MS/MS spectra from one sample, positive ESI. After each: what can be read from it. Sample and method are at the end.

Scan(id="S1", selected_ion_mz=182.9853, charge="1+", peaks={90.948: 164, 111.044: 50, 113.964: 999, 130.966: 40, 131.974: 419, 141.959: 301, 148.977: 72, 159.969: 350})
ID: Likely inorganic or metal-containing ion. Confidence 0.80. Observed at 269 s.

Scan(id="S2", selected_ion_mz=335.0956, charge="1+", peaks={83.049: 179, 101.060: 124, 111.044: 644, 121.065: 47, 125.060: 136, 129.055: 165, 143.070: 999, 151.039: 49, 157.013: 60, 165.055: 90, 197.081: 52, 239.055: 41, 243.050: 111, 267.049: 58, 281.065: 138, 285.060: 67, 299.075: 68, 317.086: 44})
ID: Best ion formula, uncertain: C13H19O10+. Confidence 0.79. Observed at 271 s.
Fragment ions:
  m/z 317.086 C13H17O9+ (loss of H2O)
  m/z 299.075 C13H15O8+ (loss of 2 H2O)
  m/z 285.060 C12H13O8+ (loss of CH6O2)
  m/z 281.065 C13H13O7+ (loss of 3 H2O)
  m/z 267.049 C12H11O7+ (loss of CH8O3)
  m/z 243.050 C10H11O7+ (loss of C3H8O3)
  m/z 239.055 C11H11O6+ (loss of C2H8O4)
  m/z 197.081 C10H13O4+
  m/z 165.055 C9H9O3+
  m/z 157.013 C6H5O5+
  m/z 151.039 C8H7O3+
  m/z 143.070 C7H11O3+
  m/z 129.055 C6H9O3+
  m/z 125.060 C7H9O2+
  m/z 121.065 C8H9O+
  m/z 111.044 C6H7O2+
  m/z 101.060 C5H9O2+
  m/z 83.049 C5H7O+

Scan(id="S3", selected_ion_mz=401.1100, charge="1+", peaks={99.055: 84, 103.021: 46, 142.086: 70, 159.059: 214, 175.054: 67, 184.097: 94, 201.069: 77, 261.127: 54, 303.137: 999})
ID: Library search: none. No formula scored well. Low-mass fragments fit 142.086 C7H12NO2+, 99.055 C4H7N2O+. Observed at 272 s.

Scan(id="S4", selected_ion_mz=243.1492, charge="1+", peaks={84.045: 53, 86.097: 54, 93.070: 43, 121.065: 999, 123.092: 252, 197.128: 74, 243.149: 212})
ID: C15H19N2O+; most likely C15H18N2O as [M+H]+. No structure assigned. Confidence 0.71. Observed at 275 s.
Fragment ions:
  m/z 243.149 precursor
  m/z 123.092 C7H11N2+
  m/z 121.065 C8H9O+
  m/z 93.070 C7H9+
  m/z 86.097 C5H12N+
  m/z 84.045 C4H6NO+

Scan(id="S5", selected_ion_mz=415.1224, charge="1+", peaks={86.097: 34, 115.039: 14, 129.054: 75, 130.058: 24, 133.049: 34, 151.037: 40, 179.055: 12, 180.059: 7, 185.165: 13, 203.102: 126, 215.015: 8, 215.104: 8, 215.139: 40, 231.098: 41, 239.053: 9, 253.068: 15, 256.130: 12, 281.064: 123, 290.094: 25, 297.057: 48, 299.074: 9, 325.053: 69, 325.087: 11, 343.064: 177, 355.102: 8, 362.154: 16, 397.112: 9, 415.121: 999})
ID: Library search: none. No formula scored well. Low-mass fragments fit 115.039 C5H7O3+, 86.097 C5H12N+. Observed at 277 s.

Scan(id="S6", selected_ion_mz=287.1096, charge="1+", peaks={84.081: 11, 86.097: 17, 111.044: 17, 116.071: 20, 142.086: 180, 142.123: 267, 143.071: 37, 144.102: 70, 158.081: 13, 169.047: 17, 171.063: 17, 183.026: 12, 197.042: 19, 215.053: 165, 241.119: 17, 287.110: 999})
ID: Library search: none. No formula scored well. Low-mass fragments fit 143.071 C7H11O3+, 142.086 C7H12NO2+, 116.071 C5H10NO2+, 111.044 C6H7O2+, 86.097 C5H12N+. Observed at 270 s.

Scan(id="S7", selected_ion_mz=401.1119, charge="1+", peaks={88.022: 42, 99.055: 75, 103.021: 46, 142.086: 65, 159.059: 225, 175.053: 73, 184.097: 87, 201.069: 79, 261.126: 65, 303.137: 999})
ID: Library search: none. No formula scored well. Low-mass fragments fit 142.086 C7H12NO2+, 99.055 C4H7N2O+. Observed at 282 s.

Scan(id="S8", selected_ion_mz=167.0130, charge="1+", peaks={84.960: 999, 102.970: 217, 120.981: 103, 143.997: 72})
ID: Likely inorganic or metal-containing ion. Confidence 0.80. Observed at 262 s.

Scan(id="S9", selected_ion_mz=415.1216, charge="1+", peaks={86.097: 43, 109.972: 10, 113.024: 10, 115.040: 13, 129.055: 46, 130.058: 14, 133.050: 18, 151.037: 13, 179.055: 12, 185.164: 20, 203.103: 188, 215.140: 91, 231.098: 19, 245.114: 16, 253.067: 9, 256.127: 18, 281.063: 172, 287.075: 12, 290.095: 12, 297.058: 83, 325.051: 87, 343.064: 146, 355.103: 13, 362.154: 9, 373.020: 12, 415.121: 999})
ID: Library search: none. No formula scored well. Low-mass fragments fit 129.055 C6H9O3+, 115.040 C5H7O3+, 113.024 C5H5O3+, 86.097 C5H12N+. Observed at 271 s.

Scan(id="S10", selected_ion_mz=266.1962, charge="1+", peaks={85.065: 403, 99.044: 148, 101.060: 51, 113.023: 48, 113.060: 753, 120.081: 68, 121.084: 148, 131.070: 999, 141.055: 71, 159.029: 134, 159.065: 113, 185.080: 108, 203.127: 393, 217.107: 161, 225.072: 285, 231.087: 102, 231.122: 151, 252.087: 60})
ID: C12H28NO5+; most likely C12H24O5 as [M+NH4]+. No structure assigned. Confidence 0.81. Observed at 281 s.
Fragment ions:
  m/z 203.127 C10H19O4+ (loss of C2H9NO)
  m/z 141.055 C7H9O3+
  m/z 131.070 C6H11O3+
  m/z 113.060 C6H9O2+
  m/z 113.023 C5H5O3+
  m/z 101.060 C5H9O2+
  m/z 99.044 C5H7O2+
  m/z 85.065 C5H9O+

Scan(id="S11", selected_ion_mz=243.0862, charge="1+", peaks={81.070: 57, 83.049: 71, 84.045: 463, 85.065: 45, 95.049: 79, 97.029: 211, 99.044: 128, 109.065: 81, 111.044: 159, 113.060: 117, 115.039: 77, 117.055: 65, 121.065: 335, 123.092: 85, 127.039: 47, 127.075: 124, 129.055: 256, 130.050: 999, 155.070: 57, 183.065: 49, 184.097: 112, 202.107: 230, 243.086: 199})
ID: Composition C11H15O6+; not identified further. This scan alone may not settle the call. Some main peaks are unassigned, so the spectrum may be mixed. Observed at 262 s.

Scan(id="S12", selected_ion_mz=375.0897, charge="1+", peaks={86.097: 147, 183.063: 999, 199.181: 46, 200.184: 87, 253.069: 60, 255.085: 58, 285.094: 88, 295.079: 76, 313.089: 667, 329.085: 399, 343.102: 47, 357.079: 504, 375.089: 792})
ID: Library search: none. No formula scored well. Mass differences fit H2O to 357.079, CH2O2 to 329.085. Low-mass fragments fit 86.097 C5H12N+. Observed at 265 s.

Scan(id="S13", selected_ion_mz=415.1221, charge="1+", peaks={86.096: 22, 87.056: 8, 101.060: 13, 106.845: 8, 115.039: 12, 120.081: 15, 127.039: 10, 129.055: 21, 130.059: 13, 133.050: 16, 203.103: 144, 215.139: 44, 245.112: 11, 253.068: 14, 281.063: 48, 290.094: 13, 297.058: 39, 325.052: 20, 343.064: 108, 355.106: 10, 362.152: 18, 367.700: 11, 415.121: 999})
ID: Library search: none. Candidate ion formulas, none certain: C14H19N6O9+, score 0.14. Mass differences fit C6H10O5 to 253.068. Low-mass fragments fit 129.055 C6H9O3+, 127.039 C6H7O3+, 120.081 C8H10N+, 115.039 C5H7O3+, 101.060 C5H9O2+, 87.056 C3H7N2O+, 86.096 C5H12N+. Observed at 263 s.

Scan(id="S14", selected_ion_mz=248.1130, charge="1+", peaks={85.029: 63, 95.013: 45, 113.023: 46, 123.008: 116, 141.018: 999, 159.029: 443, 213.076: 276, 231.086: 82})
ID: C10H18NO6+; most likely C10H14O6 as [M+NH4]+. No structure assigned. Some main peaks are unassigned, so the spectrum may be mixed. Observed at 278 s.

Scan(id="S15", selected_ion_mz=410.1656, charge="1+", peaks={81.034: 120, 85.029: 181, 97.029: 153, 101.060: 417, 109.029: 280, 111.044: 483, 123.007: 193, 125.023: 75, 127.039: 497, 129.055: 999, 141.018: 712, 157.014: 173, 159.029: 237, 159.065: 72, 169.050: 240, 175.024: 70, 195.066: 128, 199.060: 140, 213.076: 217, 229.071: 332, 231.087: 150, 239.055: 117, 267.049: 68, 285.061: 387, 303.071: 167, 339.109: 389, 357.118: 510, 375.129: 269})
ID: C16H28NO11+; most likely C16H24O11 as [M+NH4]+. No structure assigned. Confidence 0.79. Observed at 281 s.
Fragment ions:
  m/z 375.129 C16H23O10+ (loss of H2O + NH3)
  m/z 357.118 C16H21O9+ (loss of 2 H2O + NH3)
  m/z 339.109 C16H19O8+ (loss of H9NO3)
  m/z 231.087 C10H15O6+
  m/z 229.071 C10H13O6+
  m/z 213.076 C10H13O5+
  m/z 199.060 C9H11O5+
  m/z 195.066 C10H11O4+
  m/z 175.024 C6H7O6+
  m/z 169.050 C8H9O4+
  m/z 159.065 C7H11O4+
  m/z 159.029 C6H7O5+
  m/z 157.014 C6H5O5+
  m/z 141.018 C6H5O4+
  m/z 129.055 C6H9O3+
  m/z 127.039 C6H7O3+
  m/z 125.023 C6H5O3+
  m/z 111.044 C6H7O2+
  m/z 109.029 C6H5O2+
  m/z 101.060 C5H9O2+
  m/z 97.029 C5H5O2+
  m/z 85.029 C4H5O2+
  m/z 81.034 C5H5O+

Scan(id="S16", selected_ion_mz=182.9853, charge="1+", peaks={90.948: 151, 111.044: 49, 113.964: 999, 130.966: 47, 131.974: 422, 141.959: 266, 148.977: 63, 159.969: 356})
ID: Likely inorganic or metal-containing ion. Confidence 0.80. Observed at 263 s.

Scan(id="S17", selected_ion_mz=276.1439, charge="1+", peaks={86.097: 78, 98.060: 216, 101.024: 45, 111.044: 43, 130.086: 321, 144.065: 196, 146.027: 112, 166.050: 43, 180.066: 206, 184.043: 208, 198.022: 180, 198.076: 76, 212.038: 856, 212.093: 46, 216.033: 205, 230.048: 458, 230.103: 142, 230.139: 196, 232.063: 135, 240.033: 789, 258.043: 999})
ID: Composition C12H22NO6+; not identified further. This scan alone may not settle the call. Some main peaks are unassigned, so the spectrum may be mixed. Observed at 275 s.

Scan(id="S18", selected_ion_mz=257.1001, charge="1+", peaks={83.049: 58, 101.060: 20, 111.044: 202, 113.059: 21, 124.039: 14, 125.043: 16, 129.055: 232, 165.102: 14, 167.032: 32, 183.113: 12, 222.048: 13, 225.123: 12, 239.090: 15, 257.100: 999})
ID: Possibly a dimer of the ion at 129.055. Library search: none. Candidate ion formulas, none certain: C10H18NaO6+, score 0.19. Low-mass fragments fit 165.102 C9H13N2O+, 129.055 C6H9O3+, 124.039 C6H6NO2+, 101.060 C5H9O2+, 83.049 C5H7O+. Observed at 280 s.

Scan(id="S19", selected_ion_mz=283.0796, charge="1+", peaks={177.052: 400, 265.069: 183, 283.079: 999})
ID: Best ion formula, uncertain: C11H16NaO7+. Confidence 0.85. Observed at 262 s.
Fragment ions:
  m/z 283.079 precursor
  m/z 265.069 C11H14NaO6+ (loss of H2O)
  m/z 177.052 C8H10NaO3+

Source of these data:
Source: Serratia plymuthica
MS platform: Q-Exactive
Preparation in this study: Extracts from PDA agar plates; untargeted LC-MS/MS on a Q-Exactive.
Treatment: monoculture
Medium: PDA agar
Data set: Fusarium - Serratia Interaction
Keywords: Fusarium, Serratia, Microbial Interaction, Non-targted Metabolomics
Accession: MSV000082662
